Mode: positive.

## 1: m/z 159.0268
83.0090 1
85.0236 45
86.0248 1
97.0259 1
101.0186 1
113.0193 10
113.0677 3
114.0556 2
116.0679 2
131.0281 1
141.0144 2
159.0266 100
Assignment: Ion C4H8NaO5+, likely [M+Na]+ of C4H8O5; structure open. RT = 21 s

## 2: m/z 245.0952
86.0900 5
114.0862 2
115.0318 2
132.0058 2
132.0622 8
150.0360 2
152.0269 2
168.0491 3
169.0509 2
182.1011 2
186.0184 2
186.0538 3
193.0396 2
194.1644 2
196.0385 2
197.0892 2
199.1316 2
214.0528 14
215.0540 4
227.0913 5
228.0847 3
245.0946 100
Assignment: Tentative composition C10H17N2O3S+. This scan alone may not settle the call. RT = 33 s

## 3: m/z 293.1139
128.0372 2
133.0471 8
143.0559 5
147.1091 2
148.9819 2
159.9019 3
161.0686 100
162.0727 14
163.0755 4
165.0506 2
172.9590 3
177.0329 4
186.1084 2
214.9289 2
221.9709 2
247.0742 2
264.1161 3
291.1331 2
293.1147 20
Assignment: Formula candidates: C14H17N2O5+, score 0.30. RT = 34 s

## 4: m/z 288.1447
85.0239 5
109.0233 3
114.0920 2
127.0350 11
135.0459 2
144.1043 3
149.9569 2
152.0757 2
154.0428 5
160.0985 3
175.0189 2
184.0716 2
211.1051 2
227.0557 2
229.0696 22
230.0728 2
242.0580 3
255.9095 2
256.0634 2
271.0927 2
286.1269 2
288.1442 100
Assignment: Losses from the precursor: C3H9N to 229.0696. Low-mass fragments fit 114.0920 C6H12NO+. RT = 34 s

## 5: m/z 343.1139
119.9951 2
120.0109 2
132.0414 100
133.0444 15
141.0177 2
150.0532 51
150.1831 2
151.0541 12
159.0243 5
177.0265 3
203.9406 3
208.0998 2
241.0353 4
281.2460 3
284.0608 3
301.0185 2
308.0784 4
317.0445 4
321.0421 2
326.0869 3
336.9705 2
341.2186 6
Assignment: Ion C14H19N2O8+, likely [M+NH4]+ of C14H15NO8; structure open. Class: Organooxygen compounds. RT = 87 s.
Chance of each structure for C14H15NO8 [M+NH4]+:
O=C1Nc2ccccc2C1OC1OC(C(=O)O)C(O)C(O)C1O (in silico): 15%
something else: 85%
Fragment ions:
150.0532: C8H8NO2+

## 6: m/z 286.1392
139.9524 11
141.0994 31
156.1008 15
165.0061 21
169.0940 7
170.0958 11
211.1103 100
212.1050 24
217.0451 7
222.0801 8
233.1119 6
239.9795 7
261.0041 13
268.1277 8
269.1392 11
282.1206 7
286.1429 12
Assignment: No confident match or formula. RT = 99 s

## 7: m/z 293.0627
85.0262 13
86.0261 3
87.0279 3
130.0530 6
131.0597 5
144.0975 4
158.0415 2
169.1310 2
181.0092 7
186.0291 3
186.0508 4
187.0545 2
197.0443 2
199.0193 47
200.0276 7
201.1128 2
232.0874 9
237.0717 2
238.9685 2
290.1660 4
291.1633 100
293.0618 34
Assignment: Ion formula C12H14NaO7+; adduct and structure open. RT = 108 s

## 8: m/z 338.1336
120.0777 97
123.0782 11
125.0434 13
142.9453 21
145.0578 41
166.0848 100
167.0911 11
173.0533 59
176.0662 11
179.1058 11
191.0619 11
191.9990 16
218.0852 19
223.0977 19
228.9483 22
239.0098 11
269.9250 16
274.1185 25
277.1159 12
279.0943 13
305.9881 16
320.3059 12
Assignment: Ion C15H20N3O6+, likely [M+H]+ of C15H19N3O6; structure open. RT = 115 s.
Chance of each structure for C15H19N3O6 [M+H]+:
Asp-Gly-Phe, NC(CC(=O)O)C(=O)NCC(=O)NC(Cc1ccccc1)C(=O)O: 10%
Gly-Asp-Phe, NCC(=O)NC(CC(=O)O)C(=O)NC(Cc1ccccc1)C(=O)O: 6%
something else: 84%
Fragment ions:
123.0782: C6H9N3+•
125.0434: C3H9O5+
166.0848: C9H12NO2+
176.0662: C5H10N3O4+
179.1058: C11H15O2+
274.1185: C14H16N3O3+ loss of CH2O2 + H2O
277.1159: C14H17N2O4+ loss of CH3NO2
279.0943: C13H15N2O5+ loss of C2H5NO

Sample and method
Organism or sample type: Homo sapiens
MS platform: maXis
Study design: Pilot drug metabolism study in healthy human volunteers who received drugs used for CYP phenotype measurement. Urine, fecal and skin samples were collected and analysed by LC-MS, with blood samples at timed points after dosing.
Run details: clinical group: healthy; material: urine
Study: DrugMetabolism
Keywords: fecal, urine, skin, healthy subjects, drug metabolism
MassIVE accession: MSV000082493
